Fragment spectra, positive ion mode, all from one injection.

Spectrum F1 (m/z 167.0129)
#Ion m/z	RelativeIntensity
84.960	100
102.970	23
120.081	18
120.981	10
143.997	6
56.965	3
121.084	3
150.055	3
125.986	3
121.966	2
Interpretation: Probably not a sample metabolite as such: calcium adduct ion, CaC5H7N2O2+. It comes off at 0.6 min.

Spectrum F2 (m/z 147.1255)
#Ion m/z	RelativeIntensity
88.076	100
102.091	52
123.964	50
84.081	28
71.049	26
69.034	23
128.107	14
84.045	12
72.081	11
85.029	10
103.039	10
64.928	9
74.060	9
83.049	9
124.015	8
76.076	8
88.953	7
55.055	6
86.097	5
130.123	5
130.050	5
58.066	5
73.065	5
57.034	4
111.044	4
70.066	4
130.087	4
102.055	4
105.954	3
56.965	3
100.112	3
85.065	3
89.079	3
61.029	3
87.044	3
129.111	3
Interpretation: Low-mass fragments fit 102.091 C5H12NO+, 88.076 C4H10NO+, 86.097 C5H12N+, 76.076 C3H10NO+, 74.060 C3H8NO+, 72.081 C4H10N+. It comes off at 0.7 min.

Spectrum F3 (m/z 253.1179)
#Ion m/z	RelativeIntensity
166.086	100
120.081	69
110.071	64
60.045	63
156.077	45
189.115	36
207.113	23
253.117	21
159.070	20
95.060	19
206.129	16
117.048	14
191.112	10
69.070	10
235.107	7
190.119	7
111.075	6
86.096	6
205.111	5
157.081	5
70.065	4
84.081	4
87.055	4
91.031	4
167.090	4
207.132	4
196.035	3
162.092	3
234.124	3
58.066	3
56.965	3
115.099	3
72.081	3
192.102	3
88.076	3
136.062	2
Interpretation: [M+H]+ of C12H16N2O4; probably Ser-phe, NC(CO)C(=O)NC(Cc1ccccc1)C(=O)O or a near isomer. It comes off at 0.7 min.
Possible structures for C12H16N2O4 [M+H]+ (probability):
Ser-phe, NC(CO)C(=O)NC(Cc1ccccc1)C(=O)O (0.87)
none of these (0.13)
Peak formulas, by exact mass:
60.045 C2H6NO+
69.070 C5H9+
70.065 C4H8N+
84.081 C5H10N+
86.096 C5H12N+
87.055 C3H7N2O+
95.060 C5H7N2+
120.081 C8H10N+
166.086 C9H12NO2+ (loss of C3H5NO2)
207.113 C11H15N2O2+ (loss of CH2O2)
235.107 C12H15N2O3+ (loss of H2O)
253.117 C12H17N2O4+ (precursor)

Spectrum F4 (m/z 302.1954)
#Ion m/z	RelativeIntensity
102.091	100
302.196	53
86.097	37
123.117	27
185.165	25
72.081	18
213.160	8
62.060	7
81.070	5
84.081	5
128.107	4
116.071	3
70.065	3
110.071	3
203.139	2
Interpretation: Likely formula C15H27NO5 ([M+H]+, ion C15H28NO5+). It comes off at 0.7 min.
Possible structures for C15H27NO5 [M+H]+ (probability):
CC1(C)CC(OC(=O)CCC(=O)O)CC(C)(C)N1CCO (0.18)
CCON1C(C)(C)CC(OC(=O)CCC(=O)O)CC1(C)C (0.05)
none of these (0.77)
Peak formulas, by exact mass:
62.060 C2H8NO+
72.081 C4H10N+
81.070 C6H9+
84.081 C5H10N+
86.097 C5H12N+
102.091 C5H12NO+
123.117 C9H15+
302.196 C15H28NO5+ (precursor)

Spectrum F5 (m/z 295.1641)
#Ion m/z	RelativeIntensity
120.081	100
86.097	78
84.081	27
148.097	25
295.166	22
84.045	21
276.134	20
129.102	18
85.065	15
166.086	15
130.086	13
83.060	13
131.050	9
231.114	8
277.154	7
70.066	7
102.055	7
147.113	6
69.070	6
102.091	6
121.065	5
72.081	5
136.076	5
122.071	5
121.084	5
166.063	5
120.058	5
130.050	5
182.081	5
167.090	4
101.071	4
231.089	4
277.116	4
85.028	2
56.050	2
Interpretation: Likely formula C15H22N2O4 ([M+H]+, ion C15H23N2O4+). It comes off at 0.7 min.
Peak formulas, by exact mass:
69.070 C5H9+
70.066 C4H8N+
72.081 C4H10N+
83.060 C4H7N2+
84.045 C4H6NO+
84.081 C5H10N+
85.065 C5H9O+
86.097 C5H12N+
101.071 C4H9N2O+
102.055 C4H8NO2+
102.091 C5H12NO+
120.081 C8H10N+
121.065 C8H9O+
129.102 C6H13N2O+
130.050 C5H8NO3+
130.086 C6H12NO2+
131.050 C9H7O+
136.076 C8H10NO+
147.113 C6H15N2O2+
148.097 C6H14NO3+
166.086 C9H12NO2+
182.081 C9H12NO3+
231.114 C13H15N2O2+ (loss of C2H8O2)
277.154 C15H21N2O3+ (loss of H2O)
295.166 C15H23N2O4+ (precursor)

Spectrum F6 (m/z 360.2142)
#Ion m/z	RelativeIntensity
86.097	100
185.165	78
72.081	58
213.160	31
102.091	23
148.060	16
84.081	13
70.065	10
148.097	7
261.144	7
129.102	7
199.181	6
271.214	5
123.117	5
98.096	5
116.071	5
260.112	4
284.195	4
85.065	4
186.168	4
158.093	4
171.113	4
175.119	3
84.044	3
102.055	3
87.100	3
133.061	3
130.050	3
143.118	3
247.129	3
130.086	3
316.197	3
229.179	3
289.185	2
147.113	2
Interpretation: Tentatively Leu-Val-Glu, CC(C)CC(N)C(=O)NC(C(=O)NC(CCC(=O)O)C(=O)O)C(C)C or a related isomer (C16H29N3O6, [M+H]+). Class: Polypeptides. It comes off at 0.7 min.
Possible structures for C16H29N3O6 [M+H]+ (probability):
Leu-Val-Glu, CC(C)CC(N)C(=O)NC(C(=O)NC(CCC(=O)O)C(=O)O)C(C)C (0.08)
Val-Leu-Glu, CC(C)CC(NC(=O)C(N)C(C)C)C(=O)NC(CCC(=O)O)C(=O)O (0.06)
none of these (0.86)
Peak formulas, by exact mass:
70.065 C4H8N+
72.081 C4H10N+
84.081 C5H10N+
86.097 C5H12N+
98.096 C6H12N+
102.091 C5H12NO+
116.071 C5H10NO2+
123.117 C9H15+
129.102 C6H13N2O+
148.060 C5H10NO4+
148.097 C6H14NO3+
185.165 C10H21N2O+
199.181 C11H23N2O+
213.160 C11H21N2O2+
260.112 C11H18NO6+
261.144 C11H21N2O5+ (loss of C5H9NO)

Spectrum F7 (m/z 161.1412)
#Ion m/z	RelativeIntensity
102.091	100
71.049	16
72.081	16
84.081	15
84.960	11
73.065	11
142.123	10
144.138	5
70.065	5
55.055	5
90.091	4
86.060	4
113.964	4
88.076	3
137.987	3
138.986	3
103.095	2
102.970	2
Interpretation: Low-mass fragments fit 144.138 C8H18NO+, 102.091 C5H12NO+, 84.081 C5H10N+, 72.081 C4H10N+, 70.065 C4H8N+. It comes off at 0.8 min.

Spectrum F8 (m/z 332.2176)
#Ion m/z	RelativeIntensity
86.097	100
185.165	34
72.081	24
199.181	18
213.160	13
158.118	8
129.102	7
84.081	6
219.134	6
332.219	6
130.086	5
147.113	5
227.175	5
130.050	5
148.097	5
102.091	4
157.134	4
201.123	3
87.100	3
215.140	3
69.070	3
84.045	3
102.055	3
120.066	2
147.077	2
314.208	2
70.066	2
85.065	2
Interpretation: Likely formula C15H29N3O5 ([M+H]+, ion C15H30N3O5+). Class: Polypeptides. It comes off at 0.8 min.
Possible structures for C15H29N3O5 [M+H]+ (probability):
Ile-Ile-Ser, CCC(C)C(N)C(=O)NC(C(=O)NC(CO)C(=O)O)C(C)CC (0.09)
Ile-Leu-Ser, CCC(C)C(N)C(=O)NC(CC(C)C)C(=O)NC(CO)C(=O)O (0.08)
Leu-Ile-Ser, CCC(C)C(NC(=O)C(N)CC(C)C)C(=O)NC(CO)C(=O)O (0.07)
Leu-Leu-Ser, CC(C)CC(N)C(=O)NC(CC(C)C)C(=O)NC(CO)C(=O)O (0.05)
none of these (0.71)
Peak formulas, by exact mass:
72.081 C4H10N+
84.081 C5H10N+
86.097 C5H12N+
102.091 C5H12NO+
129.102 C6H13N2O+
130.050 C5H8NO3+
130.086 C6H12NO2+
147.113 C6H15N2O2+
148.097 C6H14NO3+
157.134 C8H17N2O+
158.118 C8H16NO2+
185.165 C10H21N2O+
199.181 C11H23N2O+
213.160 C11H21N2O2+
219.134 C9H19N2O4+
227.175 C12H23N2O2+
332.219 C15H30N3O5+ (precursor)

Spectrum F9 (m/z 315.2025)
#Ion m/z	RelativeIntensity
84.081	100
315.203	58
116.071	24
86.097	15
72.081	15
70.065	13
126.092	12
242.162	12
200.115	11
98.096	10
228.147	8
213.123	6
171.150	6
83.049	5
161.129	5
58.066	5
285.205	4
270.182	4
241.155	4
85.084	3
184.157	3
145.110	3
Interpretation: Low-mass fragments fit 171.150 C9H19N2O+, 126.092 C7H12NO+, 116.071 C5H10NO2+, 98.096 C6H12N+, 86.097 C5H12N+, 84.081 C5H10N+, 83.049 C5H7O+, 72.081 C4H10N+, 70.065 C4H8N+. Ranked ion formulas (unconfirmed): C14H27N4O4+ 0.34. It comes off at 0.8 min.

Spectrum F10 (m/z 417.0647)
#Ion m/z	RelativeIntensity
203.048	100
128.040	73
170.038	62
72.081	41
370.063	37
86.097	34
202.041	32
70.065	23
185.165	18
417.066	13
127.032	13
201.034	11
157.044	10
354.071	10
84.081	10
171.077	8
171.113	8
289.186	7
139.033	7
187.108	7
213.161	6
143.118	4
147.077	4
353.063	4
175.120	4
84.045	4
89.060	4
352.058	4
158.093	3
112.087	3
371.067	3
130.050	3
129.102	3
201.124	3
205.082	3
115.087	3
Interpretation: Low-mass fragments fit 171.113 C8H15N2O2+, 86.097 C5H12N+, 84.081 C5H10N+, 72.081 C4H10N+, 70.065 C4H8N+. It comes off at 0.8 min.

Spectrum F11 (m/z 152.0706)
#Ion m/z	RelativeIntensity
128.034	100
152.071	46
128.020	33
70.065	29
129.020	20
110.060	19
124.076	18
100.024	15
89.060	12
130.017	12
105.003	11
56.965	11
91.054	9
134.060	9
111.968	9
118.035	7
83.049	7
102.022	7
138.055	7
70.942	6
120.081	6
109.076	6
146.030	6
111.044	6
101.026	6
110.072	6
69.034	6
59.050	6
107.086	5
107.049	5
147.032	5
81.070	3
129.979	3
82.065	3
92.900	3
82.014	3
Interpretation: Composition C8H10NO2+; not identified further. Some main peaks are unassigned, so the spectrum may be mixed. It comes off at 0.8 min.

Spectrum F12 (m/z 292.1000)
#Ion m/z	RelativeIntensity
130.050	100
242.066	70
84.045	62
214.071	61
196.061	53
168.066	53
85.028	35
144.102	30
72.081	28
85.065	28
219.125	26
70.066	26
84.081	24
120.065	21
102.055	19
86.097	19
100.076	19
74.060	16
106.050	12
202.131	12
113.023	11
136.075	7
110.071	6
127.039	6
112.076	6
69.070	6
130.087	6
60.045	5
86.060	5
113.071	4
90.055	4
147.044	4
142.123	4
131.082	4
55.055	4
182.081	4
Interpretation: Low-mass fragments fit 130.087 C6H12NO2+, 130.050 C5H8NO3+, 127.039 C6H7O3+, 120.065 C4H10NO3+, 113.023 C5H5O3+, 112.076 C6H10NO+, 110.071 C5H8N3+, 106.050 C3H8NO3+, 102.055 C4H8NO2+, 86.097 C5H12N+, 85.028 C4H5O2+, 84.081 C5H10N+, 84.045 C4H6NO+, 74.060 C3H8NO+, 72.081 C4H10N+, 70.066 C4H8N+, 69.070 C5H9+, 60.045 C2H6NO+. It comes off at 0.8 min.

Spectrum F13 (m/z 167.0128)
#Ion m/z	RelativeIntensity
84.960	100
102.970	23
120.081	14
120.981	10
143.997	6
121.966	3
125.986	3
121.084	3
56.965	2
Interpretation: Probably not a sample metabolite as such: calcium adduct ion, CaC5H7N2O2+. It comes off at 0.8 min.

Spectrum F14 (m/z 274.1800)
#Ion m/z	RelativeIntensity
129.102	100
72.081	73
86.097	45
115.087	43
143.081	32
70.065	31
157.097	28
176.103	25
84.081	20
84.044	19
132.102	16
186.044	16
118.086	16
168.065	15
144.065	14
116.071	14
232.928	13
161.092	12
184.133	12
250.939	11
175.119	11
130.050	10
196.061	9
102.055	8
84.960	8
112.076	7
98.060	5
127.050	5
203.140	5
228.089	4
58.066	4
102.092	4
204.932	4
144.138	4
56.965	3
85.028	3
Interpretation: Low-mass fragments fit 132.102 C6H14NO2+, 118.086 C5H12NO2+, 116.071 C5H10NO2+, 112.076 C6H10NO+, 102.055 C4H8NO2+, 86.097 C5H12N+, 84.081 C5H10N+, 84.044 C4H6NO+, 72.081 C4H10N+, 70.065 C4H8N+. It comes off at 0.8 min.

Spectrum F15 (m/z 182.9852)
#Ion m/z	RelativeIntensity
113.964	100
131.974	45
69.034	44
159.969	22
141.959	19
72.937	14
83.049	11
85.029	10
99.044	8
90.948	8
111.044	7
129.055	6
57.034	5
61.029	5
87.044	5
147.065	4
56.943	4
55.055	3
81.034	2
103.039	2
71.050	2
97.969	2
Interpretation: Likely inorganic or metal-containing ion. It comes off at 0.8 min.

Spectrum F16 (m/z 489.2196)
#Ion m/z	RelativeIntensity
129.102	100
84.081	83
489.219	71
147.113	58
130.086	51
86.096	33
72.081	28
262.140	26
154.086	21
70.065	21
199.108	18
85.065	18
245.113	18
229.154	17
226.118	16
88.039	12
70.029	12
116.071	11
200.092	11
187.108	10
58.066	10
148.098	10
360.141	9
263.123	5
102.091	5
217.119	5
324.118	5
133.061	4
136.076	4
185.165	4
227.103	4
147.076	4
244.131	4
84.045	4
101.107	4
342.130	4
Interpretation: Low-mass fragments fit 154.086 C8H12NO2+, 148.098 C6H14NO3+, 147.113 C6H15N2O2+, 116.071 C5H10NO2+, 88.039 C3H6NO2+, 86.096 C5H12N+, 85.065 C5H9O+, 84.081 C5H10N+, 72.081 C4H10N+, 70.065 C4H8N+, 70.029 C3H4NO+, 58.066 C3H8N+. Ranked ion formulas (unconfirmed): C20H33N4O10+ 0.33. It comes off at 0.8 min.

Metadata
Source given for the study: environmental samples
Acquired on: Q Exactive
Preparation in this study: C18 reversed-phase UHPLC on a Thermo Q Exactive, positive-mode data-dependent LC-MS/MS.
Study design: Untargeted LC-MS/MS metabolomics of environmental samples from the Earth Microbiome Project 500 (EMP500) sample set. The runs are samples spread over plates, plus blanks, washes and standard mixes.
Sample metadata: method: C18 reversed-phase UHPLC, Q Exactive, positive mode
Dataset: EMP 500 Metabolomics
Keywords: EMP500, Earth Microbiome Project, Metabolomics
